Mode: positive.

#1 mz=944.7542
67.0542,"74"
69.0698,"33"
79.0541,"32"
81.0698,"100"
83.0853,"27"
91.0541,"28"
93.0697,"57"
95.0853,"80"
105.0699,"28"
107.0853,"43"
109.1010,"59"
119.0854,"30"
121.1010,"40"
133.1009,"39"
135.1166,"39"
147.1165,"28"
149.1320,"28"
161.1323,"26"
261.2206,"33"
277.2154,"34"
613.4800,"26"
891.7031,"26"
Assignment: Low-mass fragments fit 161.1323 C12H17+, 149.1320 C11H17+, 147.1165 C11H15+, 135.1166 C10H15+, 133.1009 C10H13+, 119.0854 C9H11+, 109.1010 C8H13+, 107.0853 C8H11+, 105.0699 C8H9+, 95.0853 C7H11+, 93.0697 C7H9+, 91.0541 C7H7+, 83.0853 C6H11+, 81.0698 C6H9+, 79.0541 C6H7+, 69.0698 C5H9+, 67.0542 C5H7+. Commonly read as 91.0541 (benzyl or tropylium), though other structures fit. Eluted at 11.2 min.

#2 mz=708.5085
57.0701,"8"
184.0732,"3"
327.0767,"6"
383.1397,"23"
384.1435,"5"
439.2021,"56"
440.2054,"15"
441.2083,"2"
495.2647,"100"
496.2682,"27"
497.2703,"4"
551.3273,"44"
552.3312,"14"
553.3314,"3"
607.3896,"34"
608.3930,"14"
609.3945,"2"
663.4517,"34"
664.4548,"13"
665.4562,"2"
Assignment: Precursor loses C2H7N to 663.4517. Low-mass fragments fit 57.0701 C4H9+. Ranked ion formulas (unconfirmed): C46H66N3O3+ (61% of fragment height). Eluted at 11.2 min.

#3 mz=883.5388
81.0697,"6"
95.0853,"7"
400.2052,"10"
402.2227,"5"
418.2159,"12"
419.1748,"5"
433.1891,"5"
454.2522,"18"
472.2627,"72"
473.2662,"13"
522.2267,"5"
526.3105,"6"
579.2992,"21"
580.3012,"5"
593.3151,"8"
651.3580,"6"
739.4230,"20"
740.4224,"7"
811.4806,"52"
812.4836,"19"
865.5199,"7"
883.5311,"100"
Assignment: Low-mass fragments fit 95.0853 C7H11+, 81.0697 C6H9+. Eluted at 11.2 min.

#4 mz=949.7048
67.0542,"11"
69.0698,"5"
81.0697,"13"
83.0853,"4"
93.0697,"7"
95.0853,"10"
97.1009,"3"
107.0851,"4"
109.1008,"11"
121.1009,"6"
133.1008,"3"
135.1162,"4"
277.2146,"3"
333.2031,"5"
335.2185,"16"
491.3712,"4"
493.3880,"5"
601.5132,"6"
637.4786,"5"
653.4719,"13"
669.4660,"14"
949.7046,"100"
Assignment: Low-mass fragments fit 135.1162 C10H15+, 133.1008 C10H13+, 109.1008 C8H13+, 107.0851 C8H11+, 97.1009 C7H13+, 95.0853 C7H11+, 93.0697 C7H9+, 83.0853 C6H11+, 81.0697 C6H9+, 69.0698 C5H9+, 67.0542 C5H7+. Eluted at 11.2 min.

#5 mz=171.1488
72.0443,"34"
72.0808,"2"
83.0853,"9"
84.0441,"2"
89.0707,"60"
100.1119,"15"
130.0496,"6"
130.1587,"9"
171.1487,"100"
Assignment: [M+H]+ of C9H18N2O; best candidate, uncertain: 3-Cyclohexyl-1,1-dimethylurea, CN(C)C(=O)NC1CCCCC1. (p = 0.52). Eluted at 11.2 min.
Candidates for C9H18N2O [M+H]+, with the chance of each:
- 3-Cyclohexyl-1,1-dimethylurea, CN(C)C(=O)NC1CCCCC1, p=0.52
- something else, p=0.48
Peak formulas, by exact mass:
- 171.1487 C9H19N2O+ precursor
- 100.1119 C6H14N+ loss of C3H5NO
- 89.0707 C3H9N2O+ loss of C6H10
- 83.0853 C6H11+ loss of C3H8N2O
- 72.0443 C3H6NO+ loss of C6H13N

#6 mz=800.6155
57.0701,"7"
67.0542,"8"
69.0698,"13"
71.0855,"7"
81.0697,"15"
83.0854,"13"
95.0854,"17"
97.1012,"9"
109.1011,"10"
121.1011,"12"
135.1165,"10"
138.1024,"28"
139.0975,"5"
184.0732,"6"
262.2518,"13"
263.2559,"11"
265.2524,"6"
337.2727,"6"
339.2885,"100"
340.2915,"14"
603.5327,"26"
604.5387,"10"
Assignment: Low-mass fragments fit 139.0975 C6H11N4+, 138.1024 C7H12N3+, 135.1165 C10H15+, 109.1011 C8H13+, 97.1012 C7H13+, 95.0854 C7H11+, 83.0854 C6H11+, 81.0697 C6H9+, 71.0855 C5H11+, 69.0698 C5H9+, 67.0542 C5H7+, 57.0701 C4H9+. Eluted at 11.3 min.

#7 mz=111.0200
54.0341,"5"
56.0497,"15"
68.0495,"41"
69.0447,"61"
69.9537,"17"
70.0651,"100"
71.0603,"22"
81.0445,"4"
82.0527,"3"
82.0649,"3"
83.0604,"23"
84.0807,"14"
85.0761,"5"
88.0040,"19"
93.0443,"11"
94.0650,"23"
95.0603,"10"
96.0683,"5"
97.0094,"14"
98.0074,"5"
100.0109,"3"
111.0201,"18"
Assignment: Unassigned. Eluted at 11.3 min.

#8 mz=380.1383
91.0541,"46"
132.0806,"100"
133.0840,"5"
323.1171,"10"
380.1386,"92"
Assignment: Likely Benzomalvin B, CN1C(=O)c2ccccc2-n2c(nc3ccccc3c2=O)C1=Cc1ccccc1 (C24H17N3O2, [M+H]+). Class: Pyrimidodiazepines. (p = 0.73). Eluted at 11.3 min.
Candidates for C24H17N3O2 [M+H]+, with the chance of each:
- Benzomalvin B, CN1C(=O)c2ccccc2-n2c(nc3ccccc3c2=O)C1=Cc1ccccc1, p=0.73
- something else, p=0.27
Peak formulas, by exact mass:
- 380.1386 C24H18N3O2+ precursor
- 323.1171 C22H15N2O+ loss of C2H3NO
- 132.0806 C9H10N+
- 91.0541 C7H7+ benzyl/tropylium

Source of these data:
Species: Alternaria
MS platform: Q Exactive
Time: 3 weeks
Extract: ethyl acetate
Method: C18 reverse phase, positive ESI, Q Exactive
Material: fungal culture extract
Data set: Chemical and Genetic Fungal Diversity
Keywords: LCMS, ALTERNARIA
